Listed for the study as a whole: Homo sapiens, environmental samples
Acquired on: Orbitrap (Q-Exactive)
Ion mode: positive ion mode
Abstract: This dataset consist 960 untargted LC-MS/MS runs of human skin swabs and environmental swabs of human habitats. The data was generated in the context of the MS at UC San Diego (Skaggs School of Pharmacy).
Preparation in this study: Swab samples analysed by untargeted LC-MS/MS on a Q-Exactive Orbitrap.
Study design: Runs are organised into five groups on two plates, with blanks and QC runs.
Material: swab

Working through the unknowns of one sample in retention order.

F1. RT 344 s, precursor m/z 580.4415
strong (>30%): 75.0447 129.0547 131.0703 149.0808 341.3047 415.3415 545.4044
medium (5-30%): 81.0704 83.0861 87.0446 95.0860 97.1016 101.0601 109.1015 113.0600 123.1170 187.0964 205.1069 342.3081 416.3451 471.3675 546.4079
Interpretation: Ion formula probably C30H62NO9+. Another ion of the same compound would help confirm this.
Peak formulas, by exact mass: m/z 75.0447 C3H7O2+; m/z 81.0704 C6H9+; m/z 83.0861 C6H11+; m/z 87.0446 C4H7O2+; m/z 95.0860 C7H11+; m/z 97.1016 C7H13+; m/z 101.0601 C5H9O2+; m/z 109.1015 C8H13+; m/z 113.0600 C6H9O2+; m/z 123.1170 C9H15+; m/z 129.0547 C6H9O3+; m/z 131.0703 C6H11O3+; m/z 149.0808 C6H13O4+; m/z 187.0964 C9H15O4+; m/z 205.1069 C9H17O5+; m/z 341.3047 C21H41O3+; m/z 415.3415 C24H47O5+ loss of C6H15NO4; m/z 471.3675 C27H51O6+ loss of C3H11NO3; m/z 545.4044 C30H57O8+ loss of H2O + NH3

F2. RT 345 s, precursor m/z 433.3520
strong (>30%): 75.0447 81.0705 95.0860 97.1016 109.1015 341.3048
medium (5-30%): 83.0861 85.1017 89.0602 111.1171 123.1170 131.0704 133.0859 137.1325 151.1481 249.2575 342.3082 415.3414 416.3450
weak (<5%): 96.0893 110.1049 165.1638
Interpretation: [M+H]+ of C24H48O6; a weak lead is 3-(2,3-Dihydroxypropoxy)-2-hydroxypropyl stearate, CCCCCCCCCCCCCCCCCC(=O)OCC(O)COCC(O)CO or something close to it.
Peak formulas, by exact mass: m/z 75.0447 C3H7O2+; m/z 81.0705 C6H9+; m/z 83.0861 C6H11+; m/z 85.1017 C6H13+; m/z 95.0860 C7H11+; m/z 97.1016 C7H13+; m/z 109.1015 C8H13+; m/z 111.1171 C8H15+; m/z 123.1170 C9H15+; m/z 131.0704 C6H11O3+; m/z 137.1325 C10H17+; m/z 151.1481 C11H19+; m/z 165.1638 C12H21+; m/z 341.3048 C21H41O3+ loss of C3H8O3; m/z 415.3414 C24H47O5+ loss of H2O
Candidates for C24H48O6 [M+H]+, with the chance of each: 51% 3-(2,3-Dihydroxypropoxy)-2-hydroxypropyl stearate, CCCCCCCCCCCCCCCCCC(=O)OCC(O)COCC(O)CO; 7% CCCCCCCCCCCCCCCCCC(=O)OC(CO)COCC(O)CO; 5% CC(C)CCCCCCCCCCCCCCC(=O)OCC(O)COCC(O)CO; 37% other

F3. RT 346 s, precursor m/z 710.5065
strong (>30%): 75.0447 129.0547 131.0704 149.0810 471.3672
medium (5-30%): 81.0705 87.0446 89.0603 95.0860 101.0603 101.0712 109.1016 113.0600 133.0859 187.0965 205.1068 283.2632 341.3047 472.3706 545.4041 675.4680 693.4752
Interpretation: Precursor loses H2O + NH3 to 675.4680. Small ions: 131.0704 C6H11O3+, 129.0547 C6H9O3+, 113.0600 C6H9O2+, 109.1016 C8H13+, 101.0712 C4H9N2O+, 101.0603 C5H9O2+, 95.0860 C7H11+, 89.0603 C4H9O2+, 87.0446 C4H7O2+, 81.0705 C6H9+, 75.0447 C3H7O2+. Formula candidates: C36H72NO12+ 0.25.

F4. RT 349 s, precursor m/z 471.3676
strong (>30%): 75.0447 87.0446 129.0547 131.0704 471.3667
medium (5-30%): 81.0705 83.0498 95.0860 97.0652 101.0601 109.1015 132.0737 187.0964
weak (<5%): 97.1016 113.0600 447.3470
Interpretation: Ion formula probably C27H51O6+. May be an in-source fragment.
Peak formulas, by exact mass: m/z 75.0447 C3H7O2+; m/z 81.0705 C6H9+; m/z 83.0498 C5H7O+; m/z 87.0446 C4H7O2+; m/z 95.0860 C7H11+; m/z 97.0652 C6H9O+; m/z 97.1016 C7H13+; m/z 101.0601 C5H9O2+; m/z 109.1015 C8H13+; m/z 113.0600 C6H9O2+; m/z 129.0547 C6H9O3+; m/z 131.0704 C6H11O3+; m/z 187.0964 C9H15O4+; m/z 471.3667 C27H51O6+ precursor

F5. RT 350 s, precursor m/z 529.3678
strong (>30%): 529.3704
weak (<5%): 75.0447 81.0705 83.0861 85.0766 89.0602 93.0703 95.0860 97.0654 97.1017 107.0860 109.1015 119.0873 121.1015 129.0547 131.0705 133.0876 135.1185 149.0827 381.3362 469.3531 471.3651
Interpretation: Ion formula probably C27H54NaO8+. Another ion of the same compound would help confirm this.
Peak formulas, by exact mass: m/z 75.0447 C3H7O2+; m/z 81.0705 C6H9+; m/z 83.0861 C6H11+; m/z 93.0703 C7H9+; m/z 95.0860 C7H11+; m/z 97.0654 C6H9O+; m/z 97.1017 C7H13+; m/z 107.0860 C8H11+; m/z 109.1015 C8H13+; m/z 121.1015 C9H13+; m/z 129.0547 C6H9O3+; m/z 131.0705 C6H11O3+; m/z 469.3531 C27H49O6+ loss of H5NaO2; m/z 471.3651 C25H52NaO6+ loss of C2H2O2; m/z 529.3704 C27H54NaO8+ precursor

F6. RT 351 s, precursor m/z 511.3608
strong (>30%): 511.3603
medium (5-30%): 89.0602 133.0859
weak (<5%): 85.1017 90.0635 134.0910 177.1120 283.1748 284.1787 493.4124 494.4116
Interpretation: Ion formula probably C27H52NaO7+. Another ion of the same compound would help confirm this.
Peak formulas, by exact mass: m/z 85.1017 C6H13+; m/z 283.1748 C12H27O7+; m/z 511.3603 C27H52NaO7+ precursor

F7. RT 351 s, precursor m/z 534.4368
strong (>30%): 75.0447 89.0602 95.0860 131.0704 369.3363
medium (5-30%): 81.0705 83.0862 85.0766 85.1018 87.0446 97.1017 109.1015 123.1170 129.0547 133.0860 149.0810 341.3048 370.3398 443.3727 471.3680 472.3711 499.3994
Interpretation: Ion formula probably C29H60NO7+.
Peak formulas, by exact mass: m/z 75.0447 C3H7O2+; m/z 81.0705 C6H9+; m/z 83.0862 C6H11+; m/z 85.1018 C6H13+; m/z 87.0446 C4H7O2+; m/z 95.0860 C7H11+; m/z 97.1017 C7H13+; m/z 109.1015 C8H13+; m/z 123.1170 C9H15+; m/z 129.0547 C6H9O3+; m/z 131.0704 C6H11O3+; m/z 149.0810 C6H13O4+; m/z 341.3048 C21H41O3+ loss of C8H19NO4; m/z 369.3363 C23H45O3+ loss of C6H15NO4; m/z 443.3727 C26H51O5+ loss of C3H9NO2; m/z 471.3680 C27H51O6+ loss of C2H9NO; m/z 499.3994 C29H55O6+ loss of H2O + NH3

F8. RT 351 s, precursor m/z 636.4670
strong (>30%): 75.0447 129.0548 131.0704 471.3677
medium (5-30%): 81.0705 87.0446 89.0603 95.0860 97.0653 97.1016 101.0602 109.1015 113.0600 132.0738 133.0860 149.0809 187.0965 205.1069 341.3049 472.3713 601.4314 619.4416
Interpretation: Small ions: 131.0704 C6H11O3+, 129.0548 C6H9O3+, 113.0600 C6H9O2+, 109.1015 C8H13+, 101.0602 C5H9O2+, 97.1016 C7H13+, 97.0653 C6H9O+, 95.0860 C7H11+, 89.0603 C4H9O2+, 87.0446 C4H7O2+, 81.0705 C6H9+, 75.0447 C3H7O2+.

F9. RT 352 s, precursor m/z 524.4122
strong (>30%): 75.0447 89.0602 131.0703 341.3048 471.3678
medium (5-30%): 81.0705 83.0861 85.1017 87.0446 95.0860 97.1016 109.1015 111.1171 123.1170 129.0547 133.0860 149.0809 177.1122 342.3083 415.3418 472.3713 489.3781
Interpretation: Composition C27H58NO8+; not identified further.
Peak formulas, by exact mass: m/z 75.0447 C3H7O2+; m/z 81.0705 C6H9+; m/z 83.0861 C6H11+; m/z 85.1017 C6H13+; m/z 87.0446 C4H7O2+; m/z 95.0860 C7H11+; m/z 97.1016 C7H13+; m/z 109.1015 C8H13+; m/z 111.1171 C8H15+; m/z 123.1170 C9H15+; m/z 129.0547 C6H9O3+; m/z 131.0703 C6H11O3+; m/z 149.0809 C6H13O4+; m/z 415.3418 C24H47O5+ loss of C3H11NO3; m/z 471.3678 C27H51O6+ loss of 2 H2O + NH3; m/z 489.3781 C27H53O7+ loss of H2O + NH3

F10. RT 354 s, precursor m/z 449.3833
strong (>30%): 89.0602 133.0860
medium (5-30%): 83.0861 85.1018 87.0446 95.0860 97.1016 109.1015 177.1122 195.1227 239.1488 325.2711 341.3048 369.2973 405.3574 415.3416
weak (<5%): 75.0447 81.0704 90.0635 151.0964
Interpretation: [M+H]+ of C25H52O6; a weak lead is CCCCCCCCCCCCCCCOCCOCCOCCOCCOCCO or something close to it.
Peak formulas, by exact mass: m/z 75.0447 C3H7O2+; m/z 81.0704 C6H9+; m/z 83.0861 C6H11+; m/z 85.1018 C6H13+; m/z 87.0446 C4H7O2+; m/z 95.0860 C7H11+; m/z 97.1016 C7H13+; m/z 109.1015 C8H13+; m/z 151.0964 C6H15O4+; m/z 195.1227 C8H19O5+; m/z 239.1488 C10H23O6+; m/z 405.3574 C23H49O5+ loss of C2H4O; m/z 415.3416 C24H47O5+ loss of CH6O
Candidates for C25H52O6 [M+H]+, with the chance of each: 51% CCCCCCCCCCCCCCCOCCOCCOCCOCCOCCO; 49% other

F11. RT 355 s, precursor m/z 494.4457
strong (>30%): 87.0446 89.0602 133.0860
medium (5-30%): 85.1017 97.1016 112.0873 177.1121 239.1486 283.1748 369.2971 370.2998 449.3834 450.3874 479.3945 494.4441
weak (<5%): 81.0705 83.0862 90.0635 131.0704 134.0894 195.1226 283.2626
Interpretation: Small ions: 97.1016 C7H13+, 89.0602 C4H9O2+, 87.0446 C4H7O2+, 85.1017 C6H13+. Possible markers: 89.0602 (polyethylene glycol unit).

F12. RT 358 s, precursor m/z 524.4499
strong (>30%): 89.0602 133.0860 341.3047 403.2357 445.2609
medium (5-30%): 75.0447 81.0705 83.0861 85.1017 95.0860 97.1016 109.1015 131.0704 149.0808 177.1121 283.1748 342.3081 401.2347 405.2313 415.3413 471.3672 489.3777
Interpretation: Likely formula C28H58O7 ([M+NH4]+, ion C28H62NO7+). A better scan would help confirm this.
Peak formulas, by exact mass: m/z 75.0447 C3H7O2+; m/z 81.0705 C6H9+; m/z 83.0861 C6H11+; m/z 85.1017 C6H13+; m/z 95.0860 C7H11+; m/z 97.1016 C7H13+; m/z 109.1015 C8H13+; m/z 131.0704 C6H11O3+; m/z 149.0808 C6H13O4+; m/z 283.1748 C12H27O7+
Candidates for C28H58O7 [M+NH4]+, with the chance of each: 9% CCCCCCCCCCOCC(C)OCC(C)OCC(C)OCC(C)OCC(C)OCC(C)O (in silico); 4% CCCCCCCCCCCCCCCCOCCOCCOCCOCCOCCOCCO; 3% CCCCCCCCCCCCCOCC(C)OCC(C)OCC(C)OCCOCCOCCO; 84% other

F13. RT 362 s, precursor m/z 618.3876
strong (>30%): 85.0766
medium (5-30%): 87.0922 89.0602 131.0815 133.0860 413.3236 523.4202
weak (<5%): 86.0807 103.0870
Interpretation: Small ions: 133.0860 C6H13O3+, 131.0815 C5H11N2O2+, 89.0602 C4H9O2+, 87.0922 C4H11N2+, 85.0766 C4H9N2+.

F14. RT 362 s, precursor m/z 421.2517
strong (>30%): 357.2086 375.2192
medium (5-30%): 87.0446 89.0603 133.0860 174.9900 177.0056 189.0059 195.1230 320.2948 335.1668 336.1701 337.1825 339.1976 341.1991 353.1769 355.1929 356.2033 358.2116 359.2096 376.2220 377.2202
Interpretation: Small ions: 133.0860 C6H13O3+, 89.0603 C4H9O2+, 87.0446 C4H7O2+. Possible markers: 89.0603 (polyethylene glycol unit).

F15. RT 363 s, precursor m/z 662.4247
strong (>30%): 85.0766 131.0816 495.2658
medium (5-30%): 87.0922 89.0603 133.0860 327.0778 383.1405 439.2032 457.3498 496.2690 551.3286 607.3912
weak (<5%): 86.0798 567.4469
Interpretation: Small ions: 133.0860 C6H13O3+, 131.0816 C5H11N2O2+, 89.0603 C4H9O2+, 87.0922 C4H11N2+, 85.0766 C4H9N2+.

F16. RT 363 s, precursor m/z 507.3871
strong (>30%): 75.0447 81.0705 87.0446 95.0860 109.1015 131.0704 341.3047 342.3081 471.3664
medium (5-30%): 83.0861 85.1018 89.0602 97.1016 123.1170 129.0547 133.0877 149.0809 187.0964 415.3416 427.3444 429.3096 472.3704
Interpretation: [M+H]+ of C27H54O8; a weak lead is CCCCCCCCCCCCCCCCCC(=O)OCC(O)COCC(O)COCC(O)CO or something close to it.
Peak formulas, by exact mass: m/z 75.0447 C3H7O2+; m/z 81.0705 C6H9+; m/z 83.0861 C6H11+; m/z 85.1018 C6H13+; m/z 87.0446 C4H7O2+; m/z 95.0860 C7H11+; m/z 97.1016 C7H13+; m/z 109.1015 C8H13+; m/z 123.1170 C9H15+; m/z 129.0547 C6H9O3+; m/z 131.0704 C6H11O3+; m/z 149.0809 C6H13O4+; m/z 187.0964 C9H15O4+; m/z 341.3047 C21H41O3+ loss of C6H14O5; m/z 415.3416 C24H47O5+ loss of C3H8O3; m/z 427.3444 C25H47O5+ loss of C2H8O3; m/z 471.3664 C27H51O6+ loss of 2 H2O
Candidates for C27H54O8 [M+H]+, with the chance of each: 27% CCCCCCCCCCCCCCCCCC(=O)OCC(O)COCC(O)COCC(O)CO; 13% CC(C)CCCCCCCCCCCCCCC(=O)OCC(O)COCC(O)COCC(O)CO; 5% 1,3-bis(2,3-dihydroxypropoxy)propan-2-yl octadecanoate, CCCCCCCCCCCCCCCCCC(=O)OC(COCC(O)CO)COCC(O)CO; 55% other

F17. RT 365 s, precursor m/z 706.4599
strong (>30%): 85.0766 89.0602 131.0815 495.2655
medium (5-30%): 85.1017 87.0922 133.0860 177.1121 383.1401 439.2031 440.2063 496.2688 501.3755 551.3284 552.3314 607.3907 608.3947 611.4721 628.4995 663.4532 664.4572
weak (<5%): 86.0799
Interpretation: Precursor loses HNCO to 663.4532. Small ions: 133.0860 C6H13O3+, 131.0815 C5H11N2O2+, 89.0602 C4H9O2+, 87.0922 C4H11N2+, 85.1017 C6H13+, 85.0766 C4H9N2+. Possible markers: 133.0860 (polyethylene glycol unit), 89.0602 (polyethylene glycol unit).

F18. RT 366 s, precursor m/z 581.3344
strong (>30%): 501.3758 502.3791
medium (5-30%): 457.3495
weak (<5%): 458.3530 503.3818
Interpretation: [M+Na]+ of C26H54O10S; a weak lead is CCCCCCCCCCCCCCOCCOCCOCCOCCOCCOCCOS(=O)(=O)O or something close to it.
Peak formulas, by exact mass: m/z 457.3495 C24H50NaO6+ loss of C2H4O4S; m/z 501.3758 C26H54NaO7+ loss of SO3
Candidates for C26H54O10S [M+Na]+, with the chance of each: 68% CCCCCCCCCCCCCCOCCOCCOCCOCCOCCOCCOS(=O)(=O)O; 32% other

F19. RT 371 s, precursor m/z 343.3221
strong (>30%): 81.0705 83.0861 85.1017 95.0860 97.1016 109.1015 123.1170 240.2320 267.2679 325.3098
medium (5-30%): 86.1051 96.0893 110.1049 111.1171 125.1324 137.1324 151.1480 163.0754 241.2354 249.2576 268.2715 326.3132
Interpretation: Ion formula probably C21H43O3+.
Peak formulas, by exact mass: m/z 81.0705 C6H9+; m/z 83.0861 C6H11+; m/z 85.1017 C6H13+; m/z 95.0860 C7H11+; m/z 97.1016 C7H13+; m/z 109.1015 C8H13+; m/z 111.1171 C8H15+; m/z 123.1170 C9H15+; m/z 125.1324 C9H17+; m/z 137.1324 C10H17+; m/z 151.1480 C11H19+ loss of C10H24O3; m/z 249.2576 C18H33+ loss of C3H10O3; m/z 267.2679 C18H35O+ loss of C3H8O2; m/z 325.3098 C21H41O2+ loss of H2O
Candidates for C21H42O3 [M+H]+, with the chance of each: 33% Propylene glycol monostearate, CCCCCCCCCCCCCCCCCC(=O)OCC(C)O; 9% 2-hydroxybutyl heptadecanoate, CCCCCCCCCCCCCCCCC(=O)OCC(O)CC; 58% other

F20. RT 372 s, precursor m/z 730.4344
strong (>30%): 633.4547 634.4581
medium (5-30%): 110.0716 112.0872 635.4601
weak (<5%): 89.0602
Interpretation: Ion formula probably C32H69NNaO13S+. Another ion of the same compound would help confirm this.
Peak formulas, by exact mass: m/z 89.0602 C4H9O2+; m/z 633.4547 C32H66NaO10+ loss of H3NO3S

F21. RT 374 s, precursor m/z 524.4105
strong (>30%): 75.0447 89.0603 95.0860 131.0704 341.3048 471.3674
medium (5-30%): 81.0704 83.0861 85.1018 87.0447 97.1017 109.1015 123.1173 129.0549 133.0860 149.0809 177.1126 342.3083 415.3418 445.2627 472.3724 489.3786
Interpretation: Small ions: 133.0860 C6H13O3+, 131.0704 C6H11O3+, 129.0549 C6H9O3+, 123.1173 C9H15+, 109.1015 C8H13+, 97.1017 C7H13+, 95.0860 C7H11+, 89.0603 C4H9O2+, 87.0447 C4H7O2+, 85.1018 C6H13+, 83.0861 C6H11+, 81.0704 C6H9+, 75.0447 C3H7O2+. Possible markers: 133.0860 (polyethylene glycol unit), 89.0603 (polyethylene glycol unit).

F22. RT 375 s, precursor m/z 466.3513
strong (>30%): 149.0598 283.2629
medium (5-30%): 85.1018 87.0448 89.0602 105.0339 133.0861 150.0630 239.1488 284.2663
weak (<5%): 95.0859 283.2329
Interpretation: Likely 2-(2-hexadecanoyloxyethoxy)ethyl benzoate, CCCCCCCCCCCCCCCC(=O)OCCOCCOC(=O)c1ccccc1 or a close isomer (C27H44O5, [M+NH4]+).
Peak formulas, by exact mass: m/z 85.1018 C6H13+; m/z 87.0448 C4H7O2+; m/z 95.0859 C7H11+; m/z 105.0339 C7H5O+; m/z 149.0598 C9H9O2+; m/z 283.2629 C18H35O2+ loss of C9H13NO3
Candidates for C27H44O5 [M+NH4]+, with the chance of each: 73% 2-(2-hexadecanoyloxyethoxy)ethyl benzoate, CCCCCCCCCCCCCCCC(=O)OCCOCCOC(=O)c1ccccc1; 27% other
